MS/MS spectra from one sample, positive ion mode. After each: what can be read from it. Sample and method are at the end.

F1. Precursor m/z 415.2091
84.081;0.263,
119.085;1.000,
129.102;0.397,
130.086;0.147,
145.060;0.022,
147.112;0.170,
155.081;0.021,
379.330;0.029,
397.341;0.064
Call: Low-mass fragments fit 147.112 C6H15N2O2+, 130.086 C6H12NO2+, 129.102 C6H13N2O+, 119.085 C9H11+, 84.081 C5H10N+. Commonly read as 84.081 (lysine or pipecolate immonium), though other structures fit. Retention 1084 s.

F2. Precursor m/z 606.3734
59.951;0.026,
67.055;0.153 C5H7+,
69.070;0.053 C5H9+,
81.070;0.106 C6H9+,
88.080;0.025,
95.086;0.051 C7H11+,
97.101;0.052 C7H13+,
109.101;0.350 C8H13+,
119.085;0.049 C9H11+,
121.100;0.044 C9H13+,
123.117;0.041 C9H15+,
135.116;0.035,
155.106;0.065 C9H15O2+,
168.953;0.030,
173.116;0.198 C9H17O3+,
180.138;0.041 C11H18NO+,
232.149;0.031,
237.221;0.064 C16H29O+,
311.256;0.111,
334.239;0.109 C20H32NO3+,
352.150;0.041,
456.172;0.031,
456.557;0.031,
465.356;1.000 C28H49O5+
Call: Tentative composition C30H57NO9P+. Retention 1084 s.

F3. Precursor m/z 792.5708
56.050;0.066 C3H6N+,
56.934;0.033,
57.070;0.074 C4H9+,
66.950;0.210,
69.070;0.064 C5H9+,
71.086;0.076 C5H11+,
81.070;0.135 C6H9+,
83.086;0.078 C6H11+,
95.086;0.169 C7H11+,
97.101;0.036,
104.071;1.000 C4H10NO2+,
109.101;0.062 C8H13+,
133.955;0.039,
183.008;0.052,
235.137;0.043,
299.257;0.258 C18H35O3+,
300.260;0.161,
587.179;0.048,
591.533;0.726 C38H71O4+
Call: Tentative composition C42H83NO10P+. Retention 1078 s.

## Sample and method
Organism: Lutibacter oceani
Instrument: Q Exactive Plus
Preparation in this study: Bacterial metabolite extracts analysed on a Q Exactive Plus LC-MS/MS.
Study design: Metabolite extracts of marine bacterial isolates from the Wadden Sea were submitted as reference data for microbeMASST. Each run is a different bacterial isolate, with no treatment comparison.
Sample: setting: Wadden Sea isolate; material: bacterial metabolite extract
Title: microbeMASST submission MPI Bremen
